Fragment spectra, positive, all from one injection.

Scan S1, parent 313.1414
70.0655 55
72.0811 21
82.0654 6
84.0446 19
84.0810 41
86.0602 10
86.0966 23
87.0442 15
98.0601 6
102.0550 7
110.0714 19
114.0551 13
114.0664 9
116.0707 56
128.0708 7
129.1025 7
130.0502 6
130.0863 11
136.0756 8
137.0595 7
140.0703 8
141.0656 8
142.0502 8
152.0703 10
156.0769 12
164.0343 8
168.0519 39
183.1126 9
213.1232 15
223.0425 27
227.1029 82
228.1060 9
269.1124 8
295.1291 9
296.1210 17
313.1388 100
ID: By mass alone: 142.0502 C6H8NO3+, 141.0656 C6H9N2O2+, 130.0502 C5H8NO3+, 116.0707 C5H10NO2+, 114.0551 C5H8NO2+, 102.0550 C4H8NO2+, 87.0442 C4H7O2+, 86.0966 C5H12N+, 86.0602 C4H8NO+, 84.0810 C5H10N+, 84.0446 C4H6NO+, 82.0654 C5H8N+, 72.0811 C4H10N+, 70.0655 C4H8N+. Possible markers: 86.0966 (leucine or isoleucine immonium), 84.0810 (lysine or pipecolate immonium), 84.0446 (glutamate or glutamine fragment). Candidate ion formulas, none certain: C15H17N6O2+ (87% of fragment height). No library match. Elutes at 0.5 min.

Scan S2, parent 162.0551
56.9653 1
70.0654 1
84.0809 1
85.0285 1 C4H5O2+
103.0390 3
106.0652 1 C7H8N+
107.0491 1 C7H7O+
116.0494 4 C8H6N+
116.9660 1
120.0809 1
128.0361 1
134.0601 11 C8H8NO+
135.0635 1
139.0286 1
139.9821 2
144.0445 6 C9H6NO+
145.0479 1
162.0550 100 C9H8NO2+ (precursor)
ID: C9H8NO2+; most likely C9H7NO2 as [M+H]+. No structure assigned. Confidence 0.86. Elutes at 0.5 min.

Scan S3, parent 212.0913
58.0656 13 C3H8N+
70.0655 22 C4H8N+
84.0446 6 C4H6NO+
84.0809 37 C5H10N+
86.0602 5 C4H8NO+
86.0966 6
87.0442 46 C4H7O2+
101.0598 5 C5H9O2+
110.0601 8 C6H8NO+
110.0712 5
120.0808 18 C8H10N+
121.0285 5 C7H5O2+
123.0441 33 C7H7O2+
124.0760 7 C7H10NO+
125.0710 19
126.0550 61 C6H8NO2+
126.0911 4 C7H12NO+
127.0584 4
129.1023 9
139.0392 5 C7H7O3+
149.0706 10
152.0702 9 C8H10NO2+
153.0655 6
166.0495 6 C8H8NO3+
166.0855 10 C9H12NO2+
166.0975 5
167.0340 34 C8H7O4+
167.0814 11
167.1295 22
170.0811 7 C8H12NO3+
184.0423 4
193.0969 6
194.0797 13
195.0766 41
195.1130 5
212.0910 100 C10H14NO4+ (precursor)
ID: C10H14NO4+; most likely C10H13NO4 as [M+H]+. No structure assigned. Confidence 0.86. Elutes at 0.5 min.

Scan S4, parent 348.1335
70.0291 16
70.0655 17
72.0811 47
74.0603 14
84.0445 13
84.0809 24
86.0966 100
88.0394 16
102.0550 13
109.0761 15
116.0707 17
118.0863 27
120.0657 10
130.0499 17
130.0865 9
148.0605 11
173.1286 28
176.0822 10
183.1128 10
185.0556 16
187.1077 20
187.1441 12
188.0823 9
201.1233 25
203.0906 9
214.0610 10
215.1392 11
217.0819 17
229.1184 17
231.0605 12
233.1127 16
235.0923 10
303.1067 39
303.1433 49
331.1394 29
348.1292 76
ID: By mass alone: 130.0499 C5H8NO3+, 120.0657 C4H10NO3+, 118.0863 C5H12NO2+, 116.0707 C5H10NO2+, 109.0761 C6H9N2+, 102.0550 C4H8NO2+, 88.0394 C3H6NO2+, 86.0966 C5H12N+, 84.0809 C5H10N+, 84.0445 C4H6NO+, 74.0603 C3H8NO+, 72.0811 C4H10N+, 70.0655 C4H8N+, 70.0291 C3H4NO+. Possible markers: 86.0966 (leucine or isoleucine immonium), 84.0809 (lysine or pipecolate immonium), 70.0655 (proline immonium). No confident formula. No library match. Elutes at 0.5 min.

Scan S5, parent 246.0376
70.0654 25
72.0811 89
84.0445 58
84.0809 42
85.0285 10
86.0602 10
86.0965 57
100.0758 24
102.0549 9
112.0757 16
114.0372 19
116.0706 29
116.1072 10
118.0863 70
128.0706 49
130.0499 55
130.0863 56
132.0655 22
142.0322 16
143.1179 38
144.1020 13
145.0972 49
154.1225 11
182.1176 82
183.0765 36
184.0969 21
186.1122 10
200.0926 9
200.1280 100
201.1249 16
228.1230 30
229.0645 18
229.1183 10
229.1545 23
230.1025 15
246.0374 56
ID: The ion is C10H9NNaO5+. This ion alone may not settle the call. Much of the strong signal is not assigned to this ion. Elutes at 0.5 min.

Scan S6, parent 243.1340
70.0655 21 C4H8N+
72.0810 9 C4H10N+
84.0445 11 C4H6NO+
84.0809 30 C5H10N+
86.0602 5 C4H8NO+
86.0966 19 C5H12N+
99.0440 7 C5H7O2+
100.0758 9 C5H10NO+
114.0664 6
114.0914 5 C6H12NO+
116.0707 8 C5H10NO2+
117.0546 9 C5H9O3+
126.0551 5 C6H8NO2+
127.0502 42 C5H7N2O2+
128.0707 10 C6H10NO2+
129.1022 7 C6H13N2O+
130.0863 5 C6H12NO2+
147.0915 7 C9H11N2+
152.0705 9 C8H10NO2+
161.1071 6 C10H13N2+
162.0548 6 C9H8NO2+
164.0820 6
165.1022 8 C9H13N2O+
179.1181 5 C10H15N2O+
180.0650 5 C9H10NO3+
183.0285 5
189.1022 18 C11H13N2O+
197.1284 22 C10H17N2O2+
198.0759 10 C9H12NO4+
207.1133 18 C11H15N2O2+
208.0968 5 C11H14NO3+
210.0876 16 C11H14O4+•
225.1237 26 C11H17N2O3+
226.0717 6
226.1052 6
243.1338 100 C11H19N2O4+ (precursor)
ID: C11H19N2O4+; most likely C11H18N2O4 as [M+H]+. No structure assigned. Confidence 0.77. Elutes at 0.5 min.

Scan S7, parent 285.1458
70.0655 100 C4H8N+
72.0811 25 C4H10N+
82.0652 10 C5H8N+
84.0446 19 C4H6NO+
84.0809 48 C5H10N+
86.0966 22 C5H12N+
98.0601 42 C5H8NO+
110.0713 24
112.0757 42 C6H10NO+
116.0706 56 C5H10NO2+
136.0758 13 C8H10NO+
140.0707 43 C7H10NO2+
152.0708 10 C8H10NO2+
164.0821 19 C10H12O2+•
173.0921 10 C7H13N2O3+
176.0706 9 C10H10NO2+
180.0655 33 C9H10NO3+
181.0969 10 C9H13N2O2+
182.0809 29 C9H12NO3+
183.0752 12 C8H11N2O3+
189.0328 13
207.0765 16 C10H11N2O3+
208.0606 65 C10H10NO4+
209.0924 22 C10H13N2O3+
210.0873 47 C11H14O4+•
222.0760 23 C11H12NO4+
225.0871 30 C10H13N2O4+
232.0604 24
235.1074 12 C12H15N2O3+
238.1552 16
239.1381 9 C12H19N2O3+
250.0708 55
254.0772 33
256.1656 20
267.1348 10 C13H19N2O4+
285.1468 38 C13H21N2O5+ (precursor)
ID: Tentative composition C13H21N2O5+. This scan alone may not settle the call. Confidence 0.63. Elutes at 0.5 min.

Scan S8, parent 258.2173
70.0655 11 C4H8N+
72.0811 6 C4H10N+
84.0446 5 C4H6NO+
84.0809 12 C5H10N+
86.0602 5 C4H8NO+
86.0965 9 C5H12N+
100.0757 6 C5H10NO+
110.0713 2
112.0758 3
114.0914 100 C6H12NO+
115.0945 7
116.0707 8 C5H10NO2+
128.0706 2
128.1070 13 C7H14NO+
129.1023 3
130.0501 2
130.0863 3
140.0707 2
142.1227 2
149.0709 5
154.0860 2
175.0867 2
178.0500 4
197.0924 2
203.0815 5
206.0449 8
211.1157 2
213.0868 2
221.0929 4
224.0556 4
239.1024 7
240.0517 2
241.1193 2
241.1905 3
242.0661 7
258.2174 71 C13H28N3O2+ (precursor)
ID: C13H28N3O2+; most likely C13H27N3O2 as [M+H]+. No structure assigned. Confidence 0.83. Elutes at 0.6 min.
Ranked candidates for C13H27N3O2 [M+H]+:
  N-[4-[3-(propanoylamino)propylamino]butyl]propanamide, CCC(=O)NCCCCNCCCNC(=O)CC: 25%
  CCCC(=O)NCCCNCCCCNC(C)=O (in silico): 3%
  not listed: 72%

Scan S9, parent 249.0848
70.0655 16 C4H8N+
72.0811 62 C4H10N+
84.0446 10 C4H6NO+
84.0810 22 C5H10N+
85.0285 6 C4H5O2+
85.0651 5 C5H9O+
86.0602 4 C4H8NO+
86.0966 13 C5H12N+
87.0443 5 C4H7O2+
100.0757 55 C5H10NO+
101.0597 4 C5H9O2+
104.0528 5
110.0714 7
114.0374 9
114.0662 5
116.0707 6 C5H10NO2+
118.0864 7 C5H12NO2+
120.0808 5 C8H10N+
130.0500 6 C5H8NO3+
130.0866 5 C6H12NO2+
136.0615 5 C4H10NO4+
142.0865 5 C7H12NO2+
150.0584 15
152.0565 5
163.0864 7 C9H11N2O+
166.0867 5 C9H12NO2+
184.0970 8 C9H14NO3+
194.0811 7 C10H12NO3+
202.1085 6
206.1023 5
222.0440 9
230.1043 5
231.0783 7
232.0606 10
232.1208 6
249.0847 100 C10H14N2NaO4+ (precursor)
ID: C10H14N2NaO4+; most likely C10H14N2O4 as [M+Na]+. No structure assigned. This ion alone may not settle the call. Confidence 0.75. Elutes at 0.6 min.

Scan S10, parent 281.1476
55.0548 6 C4H7+
56.0500 6 C3H6N+
70.0654 27 C4H8N+
72.0811 93 C4H10N+
81.0338 6 C5H5O+
84.0445 14 C4H6NO+
84.0809 52 C5H10N+
86.0602 7 C4H8NO+
86.0966 24 C5H12N+
87.0442 40 C4H7O2+
100.0758 7 C5H10NO+
110.0714 10
114.0664 9
116.0709 13 C5H10NO2+
120.0809 26 C8H10N+
122.0712 30
123.0792 82
129.1021 9 C6H13N2O+
130.0864 16 C6H12NO2+
132.0657 8 C5H10NO3+
132.0807 6 C9H10N+
136.0759 15 C8H10NO+
149.1071 11 C9H13N2+
165.0549 8 C9H9O3+
165.0768 10
176.0704 5 C10H10NO2+
177.1021 16 C10H13N2O+
181.0971 6 C9H13N2O2+
182.0809 16 C9H12NO3+
195.1128 58 C10H15N2O2+
234.1126 11 C13H16NO3+
236.0906 6 C12H14NO4+
263.1080 5
263.1357 6
264.1256 8
281.1495 100 C14H21N2O4+ (precursor)
ID: Tentative composition C14H21N2O4+. This scan alone may not settle the call. Confidence 0.63. Elutes at 0.6 min.
Ranked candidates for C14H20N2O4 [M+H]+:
  Val-Tyr, CC(C)C(N)C(=O)NC(Cc1ccc(O)cc1)C(=O)O: 13%
  not listed: 87%

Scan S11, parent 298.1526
70.0655 4
72.0810 2
84.0809 12 C5H10N+
86.0965 6 C5H12N+
110.0714 2
116.0705 3
120.0807 6 C8H10N+
126.0549 15 C6H8NO2+
126.0912 2
130.0862 5 C6H12NO2+
131.0577 2
132.0808 3
138.0550 2
156.0800 2
164.0703 2
192.1018 100 C11H14NO2+
193.1054 19
194.1181 14 C11H16NO2+
195.1214 2
198.0907 2
210.1124 21 C12H15N2Na+•
211.1159 3
211.1442 4
216.1021 2
234.1124 11
235.1152 2
251.1397 2
252.1215 2
253.1541 5
255.1336 21 C13H18N3NaO+•
256.1370 5
262.1071 9
276.0753 3
279.1331 6
280.1160 11
281.1199 2
ID: Tentative composition C15H21N3NaO2+. This ion alone may not settle the call. Confidence 0.62. Elutes at 0.6 min.

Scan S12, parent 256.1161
70.0655 17 C4H8N+
72.0811 6 C4H10N+
84.0445 7 C4H6NO+
84.0809 22 C5H10N+
85.0649 7 C5H9O+
86.0966 8 C5H12N+
98.0600 4 C5H8NO+
110.0712 6
115.0501 4
116.0706 7 C5H10NO2+
126.0548 16 C6H8NO2+
127.0386 8 C6H7O3+
127.0497 4
128.0708 4 C6H10NO2+
130.0501 4 C5H8NO3+
140.0699 4 C7H10NO2+
149.0709 5
155.0813 7
165.1023 4
175.0419 5
180.0290 4
192.0648 4 C10H10NO3+
192.1019 13 C11H14NO2+
196.1697 5
210.0598 4
210.1124 44 C11H16NO3+
211.0602 8 C10H11O5+
211.1136 6
221.0932 5
221.1286 8
222.0400 4
237.1217 4
239.1038 9
239.1388 10
240.0505 8
256.1169 100 C12H18NO5+ (precursor)
ID: Tentative composition C12H18NO5+. This scan alone may not settle the call. Confidence 0.77. Elutes at 0.6 min.

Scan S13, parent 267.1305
70.0655 13 C4H8N+
72.0810 5 C4H10N+
84.0446 7 C4H6NO+
84.0809 14 C5H10N+
86.0966 7 C5H12N+
87.0442 10 C4H7O2+
104.0343 10 C3H6NO3+
105.1022 4
110.0713 4
114.0664 4
116.0707 13 C5H10NO2+
120.0444 50 C7H6NO+
120.0808 5 C8H10N+
121.0479 4
121.0647 3
122.0715 3
123.0441 100 C7H7O2+
129.1024 3
130.0863 3
136.0755 4
140.0705 6 C7H10NO2+
140.0817 3
152.0705 7 C8H10NO2+
154.0975 4
163.0390 9
165.0547 54 C9H9O3+
181.0971 14 C9H13N2O2+
182.0820 5 C9H12NO3+
182.1156 3
192.1007 3
208.0602 4
224.1276 7
227.1027 9
249.1224 5 C11H18N2NaO3+
250.0697 4
267.1334 51 C11H20N2NaO4+ (precursor)
ID: Tentative composition C11H20N2NaO4+. This ion alone may not settle the call. Confidence 0.85. Elutes at 0.6 min.

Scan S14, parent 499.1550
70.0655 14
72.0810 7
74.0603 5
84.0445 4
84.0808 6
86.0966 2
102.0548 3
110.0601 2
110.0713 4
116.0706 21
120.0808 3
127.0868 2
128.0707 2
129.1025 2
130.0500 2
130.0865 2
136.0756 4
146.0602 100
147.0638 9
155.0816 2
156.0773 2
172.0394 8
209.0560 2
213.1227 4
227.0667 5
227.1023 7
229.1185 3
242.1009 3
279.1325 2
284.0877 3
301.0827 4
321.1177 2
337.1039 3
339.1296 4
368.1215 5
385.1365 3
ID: By mass alone: 116.0706 C5H10NO2+, 84.0808 C5H10N+, 74.0603 C3H8NO+, 72.0810 C4H10N+, 70.0655 C4H8N+. No confident formula. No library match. Elutes at 0.6 min.

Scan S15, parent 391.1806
57.0705 6 C4H9+
60.0448 5 C2H6NO+
70.0292 3
70.0655 15 C4H8N+
71.0860 7 C5H11+
72.0811 14 C4H10N+
74.0604 6 C3H8NO+
81.0336 3
84.0445 8 C4H6NO+
84.0810 18 C5H10N+
86.0966 49 C5H12N+
88.0396 3
100.0757 3
102.0555 6 C4H8NO2+
110.0714 7 C5H8N3+
114.0663 5 C4H8N3O+
116.0708 13 C5H10NO2+
118.0862 6 C5H12NO2+
120.0809 5 C8H10N+
126.0550 3
128.0704 3
129.1026 3
130.0500 8 C5H8NO3+
130.0863 7 C6H12NO2+
148.0605 4 C5H10NO4+
149.0235 41 C8H5O3+
163.0712 5 C5H11N2O4+
166.0863 4
167.0340 6 C8H7O4+
181.0496 100 C9H9O4+
182.0534 10
201.1234 11 C9H17N2O3+
215.1396 7 C10H19N2O3+
229.1189 6 C10H17N2O4+
243.1338 5 C11H19N2O4+
355.1866 3
ID: C15H27N4O8+; most likely C15H26N4O8 as [M+H]+. No structure assigned. This scan alone may not settle the call. Confidence 0.75. Elutes at 0.6 min.
Ranked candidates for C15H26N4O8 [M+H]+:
  CC(C)C(NC(=O)C(CC(=O)O)NC(=O)CN)C(=O)NC(C(=O)O)C(C)O (in silico): 11%
  not listed: 89%

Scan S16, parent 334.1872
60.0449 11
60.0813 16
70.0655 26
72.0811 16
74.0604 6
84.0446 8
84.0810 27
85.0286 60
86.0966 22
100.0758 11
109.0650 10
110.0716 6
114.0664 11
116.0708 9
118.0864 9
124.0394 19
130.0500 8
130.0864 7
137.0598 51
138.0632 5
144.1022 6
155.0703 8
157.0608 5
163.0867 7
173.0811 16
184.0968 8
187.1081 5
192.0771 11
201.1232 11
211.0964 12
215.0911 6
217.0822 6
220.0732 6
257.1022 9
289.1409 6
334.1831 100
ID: By mass alone: 130.0500 C5H8NO3+, 118.0864 C5H12NO2+, 116.0708 C5H10NO2+, 86.0966 C5H12N+, 85.0286 C4H5O2+, 84.0810 C5H10N+, 84.0446 C4H6NO+, 74.0604 C3H8NO+, 72.0811 C4H10N+, 70.0655 C4H8N+, 60.0813 C3H10N+, 60.0449 C2H6NO+. Possible markers: 86.0966 (leucine or isoleucine immonium), 85.0286 (the acylcarnitine marker), 84.0810 (lysine or pipecolate immonium). Candidate ion formulas, none certain: C15H28NO7+ (84% of fragment height). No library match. Elutes at 0.6 min.

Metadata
Sample origin: Mus musculus
Instrument: Q Exactive
Preparation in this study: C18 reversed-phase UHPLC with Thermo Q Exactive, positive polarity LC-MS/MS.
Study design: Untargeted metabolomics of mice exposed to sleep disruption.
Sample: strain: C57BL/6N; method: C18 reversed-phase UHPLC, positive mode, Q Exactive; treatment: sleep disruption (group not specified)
Title: ONR MouseStudy
Keywords: Sleep disruption
MassIVE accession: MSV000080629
